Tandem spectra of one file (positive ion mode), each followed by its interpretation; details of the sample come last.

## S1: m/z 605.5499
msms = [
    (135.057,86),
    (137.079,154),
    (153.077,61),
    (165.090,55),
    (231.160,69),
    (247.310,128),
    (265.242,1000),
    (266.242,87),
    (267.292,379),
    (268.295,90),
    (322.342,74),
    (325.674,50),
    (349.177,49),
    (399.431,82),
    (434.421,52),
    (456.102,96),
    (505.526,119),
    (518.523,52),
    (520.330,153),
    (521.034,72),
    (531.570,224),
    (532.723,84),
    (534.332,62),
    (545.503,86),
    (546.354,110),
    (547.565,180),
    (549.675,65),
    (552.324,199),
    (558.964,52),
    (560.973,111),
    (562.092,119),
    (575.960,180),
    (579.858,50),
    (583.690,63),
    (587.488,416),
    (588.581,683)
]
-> The ion is C39H73O4+. This scan alone may not settle the call. Observed at 1087 s.

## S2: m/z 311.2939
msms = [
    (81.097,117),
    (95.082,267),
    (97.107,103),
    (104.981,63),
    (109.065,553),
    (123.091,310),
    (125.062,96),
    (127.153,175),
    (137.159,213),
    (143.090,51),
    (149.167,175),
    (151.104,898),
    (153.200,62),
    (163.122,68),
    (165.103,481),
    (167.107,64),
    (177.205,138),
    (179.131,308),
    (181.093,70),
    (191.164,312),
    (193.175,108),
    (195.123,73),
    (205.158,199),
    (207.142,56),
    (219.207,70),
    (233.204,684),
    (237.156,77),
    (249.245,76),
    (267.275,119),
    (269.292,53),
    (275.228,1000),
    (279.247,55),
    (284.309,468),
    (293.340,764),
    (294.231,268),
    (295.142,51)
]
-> Best ion formula, uncertain: C20H39O2+. Much of the strong signal is not assigned to this ion. Observed at 1089 s.

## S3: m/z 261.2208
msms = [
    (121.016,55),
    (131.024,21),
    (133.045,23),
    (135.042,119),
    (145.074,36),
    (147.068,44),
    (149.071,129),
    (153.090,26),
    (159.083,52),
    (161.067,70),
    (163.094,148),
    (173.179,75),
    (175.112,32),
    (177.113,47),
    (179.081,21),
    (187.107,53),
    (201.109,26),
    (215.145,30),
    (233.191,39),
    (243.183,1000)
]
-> Best ion formula, uncertain: C18H29O+. This scan alone may not settle the call. Much of the strong signal is not assigned to this ion. Observed at 1094 s.

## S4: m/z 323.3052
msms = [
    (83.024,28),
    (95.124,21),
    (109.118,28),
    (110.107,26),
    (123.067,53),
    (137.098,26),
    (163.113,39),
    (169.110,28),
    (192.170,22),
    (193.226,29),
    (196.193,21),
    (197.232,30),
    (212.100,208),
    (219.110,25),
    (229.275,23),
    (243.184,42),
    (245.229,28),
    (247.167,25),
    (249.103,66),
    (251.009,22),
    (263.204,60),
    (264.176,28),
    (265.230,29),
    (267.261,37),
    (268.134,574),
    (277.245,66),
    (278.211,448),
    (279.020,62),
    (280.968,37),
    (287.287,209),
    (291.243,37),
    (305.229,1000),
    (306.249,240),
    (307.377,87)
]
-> Best ion formula, uncertain: C20H39N2O+. This scan alone may not settle the call. Much of the strong signal is not assigned to this ion. Observed at 1096 s.

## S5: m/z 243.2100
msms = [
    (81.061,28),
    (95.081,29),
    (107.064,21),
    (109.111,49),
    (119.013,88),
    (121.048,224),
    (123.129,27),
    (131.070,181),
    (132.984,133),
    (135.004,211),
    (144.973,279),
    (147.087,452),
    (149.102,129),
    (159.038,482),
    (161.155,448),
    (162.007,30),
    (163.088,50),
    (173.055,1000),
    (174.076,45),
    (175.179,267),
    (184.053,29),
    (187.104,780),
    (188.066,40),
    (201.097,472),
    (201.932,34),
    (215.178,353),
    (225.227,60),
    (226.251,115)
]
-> Best ion formula, uncertain: C18H27+. This ion alone may not settle the call. Much of the strong signal is not assigned to this ion. Observed at 1100 s.

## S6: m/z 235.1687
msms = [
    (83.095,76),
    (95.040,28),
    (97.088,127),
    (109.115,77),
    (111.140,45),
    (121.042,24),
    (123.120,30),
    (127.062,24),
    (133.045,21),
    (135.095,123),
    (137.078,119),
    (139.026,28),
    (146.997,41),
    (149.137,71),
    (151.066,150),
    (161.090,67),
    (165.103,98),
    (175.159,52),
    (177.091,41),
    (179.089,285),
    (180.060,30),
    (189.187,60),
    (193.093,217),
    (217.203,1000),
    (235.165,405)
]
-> The ion is C15H23O2+. This scan alone may not settle the call. Much of the strong signal is not assigned to this ion. Observed at 1107 s.

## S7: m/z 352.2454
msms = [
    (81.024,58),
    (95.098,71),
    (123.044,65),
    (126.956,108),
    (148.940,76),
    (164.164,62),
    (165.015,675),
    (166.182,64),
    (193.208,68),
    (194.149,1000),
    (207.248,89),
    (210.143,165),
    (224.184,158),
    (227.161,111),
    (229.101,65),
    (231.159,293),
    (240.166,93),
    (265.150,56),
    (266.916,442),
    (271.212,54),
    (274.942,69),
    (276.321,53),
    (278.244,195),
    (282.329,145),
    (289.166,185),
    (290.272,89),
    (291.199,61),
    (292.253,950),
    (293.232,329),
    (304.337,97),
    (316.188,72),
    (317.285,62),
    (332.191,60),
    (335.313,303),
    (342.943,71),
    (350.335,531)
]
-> Neutral losses: C2H2O3 to 278.244. Low-mass fragments fit 123.044 C7H7O2+. Observed at 1117 s.

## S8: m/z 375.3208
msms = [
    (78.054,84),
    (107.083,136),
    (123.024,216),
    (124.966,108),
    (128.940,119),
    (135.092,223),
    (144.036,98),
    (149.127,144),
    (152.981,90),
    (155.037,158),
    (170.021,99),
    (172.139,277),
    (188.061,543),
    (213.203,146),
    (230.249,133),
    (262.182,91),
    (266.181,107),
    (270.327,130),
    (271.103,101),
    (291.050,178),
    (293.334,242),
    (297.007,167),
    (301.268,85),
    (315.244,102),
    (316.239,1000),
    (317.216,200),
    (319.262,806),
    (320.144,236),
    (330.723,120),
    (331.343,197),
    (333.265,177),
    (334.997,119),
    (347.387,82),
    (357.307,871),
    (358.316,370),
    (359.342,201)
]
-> Low-mass fragments fit 135.092 C8H11N2+, 78.054 C2H8NO2+. Observed at 1121 s.

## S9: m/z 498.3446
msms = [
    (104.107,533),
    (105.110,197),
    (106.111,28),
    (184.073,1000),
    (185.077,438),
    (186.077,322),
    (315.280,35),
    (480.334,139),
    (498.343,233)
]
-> Best ion formula, uncertain: C24H51NO7P+. What was isolated is the M+2 isotope of that ion. Confidence 0.71. Observed at 1137 s.

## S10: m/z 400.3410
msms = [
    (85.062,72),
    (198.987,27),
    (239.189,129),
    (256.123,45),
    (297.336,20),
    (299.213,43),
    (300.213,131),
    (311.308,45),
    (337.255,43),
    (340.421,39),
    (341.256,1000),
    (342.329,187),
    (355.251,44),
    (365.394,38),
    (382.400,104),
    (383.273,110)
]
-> Best ion formula, uncertain: C23H46NO4+. Observed at 1145 s.

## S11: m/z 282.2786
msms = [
    (95.085,73,"C7H11+"),
    (97.065,26,"C6H9O+"),
    (97.101,119,"C7H13+"),
    (100.075,47,"C5H10NO+"),
    (107.085,25,"C8H11+"),
    (109.101,60,"C8H13+"),
    (111.080,45,"C7H11O+"),
    (111.117,89,"C8H15+"),
    (114.091,90,"C6H12NO+"),
    (121.101,60,"C9H13+"),
    (123.117,38,"C9H15+"),
    (125.096,45,"C8H13O+"),
    (125.132,26,"C9H17+"),
    (128.107,69,"C7H14NO+"),
    (135.117,106,"C10H15+"),
    (137.132,28,"C10H17+"),
    (139.112,42,"C9H15O+"),
    (142.123,56,"C8H16NO+"),
    (149.132,95,"C11H17+"),
    (151.148,26,"C11H19+"),
    (153.127,35,"C10H17O+"),
    (156.138,42,"C9H18NO+"),
    (163.148,64),
    (165.164,25,"C12H21+"),
    (167.143,23,"C11H19O+"),
    (170.154,35,"C10H20NO+"),
    (177.164,48),
    (184.169,39,"C11H22NO+ (C7H14 lost)"),
    (191.179,40),
    (195.174,17,"C13H23O+ (C5H13N lost)"),
    (198.185,33,"C12H24NO+ (C6H12 lost)"),
    (212.201,32,"C13H26NO+ (C5H10 lost)"),
    (226.216,29,"C14H28NO+ (C4H8 lost)"),
    (247.242,329,"C18H31+ (H2O + NH3 lost)"),
    (265.252,288,"C18H33O+ (NH3 lost)"),
    (282.279,1000,"C18H36NO+ precursor")
]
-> Tentatively the lipid FA 18:1 amide (C18H35NO, [M+H]+). Confidence 0.61. Observed at 1151 s.

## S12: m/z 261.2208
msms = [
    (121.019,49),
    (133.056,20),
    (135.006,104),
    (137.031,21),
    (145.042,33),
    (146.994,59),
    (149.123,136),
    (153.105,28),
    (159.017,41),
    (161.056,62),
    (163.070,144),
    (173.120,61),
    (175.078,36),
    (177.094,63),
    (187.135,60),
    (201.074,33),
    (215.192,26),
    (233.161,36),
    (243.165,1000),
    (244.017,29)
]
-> Best ion formula, uncertain: C18H29O+. This scan alone may not settle the call. Much of the strong signal is not assigned to this ion. Observed at 1161 s.

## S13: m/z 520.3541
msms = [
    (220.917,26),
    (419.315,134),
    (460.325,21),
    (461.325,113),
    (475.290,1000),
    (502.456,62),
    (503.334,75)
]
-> Best ion formula, uncertain: C30H51NO4P+. This scan alone may not settle the call. Much of the strong signal is not assigned to this ion. Observed at 1162 s.

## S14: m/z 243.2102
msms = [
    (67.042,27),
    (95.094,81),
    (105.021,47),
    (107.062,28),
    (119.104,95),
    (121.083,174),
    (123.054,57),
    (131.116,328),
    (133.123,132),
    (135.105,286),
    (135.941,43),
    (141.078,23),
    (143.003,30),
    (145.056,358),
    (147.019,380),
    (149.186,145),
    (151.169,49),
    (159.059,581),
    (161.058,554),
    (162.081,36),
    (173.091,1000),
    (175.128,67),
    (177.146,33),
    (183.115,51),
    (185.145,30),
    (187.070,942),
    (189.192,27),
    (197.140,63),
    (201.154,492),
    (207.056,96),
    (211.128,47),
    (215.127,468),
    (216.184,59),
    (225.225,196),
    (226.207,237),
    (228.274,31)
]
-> The ion is C18H27+. This scan alone may not settle the call. Much of the strong signal is not assigned to this ion. Observed at 1168 s.

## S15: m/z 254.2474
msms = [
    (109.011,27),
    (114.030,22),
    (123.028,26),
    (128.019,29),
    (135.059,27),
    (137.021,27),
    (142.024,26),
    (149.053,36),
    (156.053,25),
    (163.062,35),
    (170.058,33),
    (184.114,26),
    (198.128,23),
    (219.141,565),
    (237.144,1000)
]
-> The ion is C16H32NO+. This scan alone may not settle the call. Much of the strong signal is not assigned to this ion. Observed at 1176 s.

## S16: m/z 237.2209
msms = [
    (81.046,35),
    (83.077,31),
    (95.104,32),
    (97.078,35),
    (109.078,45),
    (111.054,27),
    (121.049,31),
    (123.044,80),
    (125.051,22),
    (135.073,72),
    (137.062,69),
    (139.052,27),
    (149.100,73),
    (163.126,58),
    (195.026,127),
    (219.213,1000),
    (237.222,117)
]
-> The ion is C16H29O+. This scan alone may not settle the call. Observed at 1178 s.

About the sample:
Organism or sample type: Homo sapiens
Acquired on: LTQ Orbitrap Velos
Method: lipidomics, positive mode
Time: 7 hours
Material: Calu-3 2B4 cells
Treatment: icMERS-CoV infection
Dataset: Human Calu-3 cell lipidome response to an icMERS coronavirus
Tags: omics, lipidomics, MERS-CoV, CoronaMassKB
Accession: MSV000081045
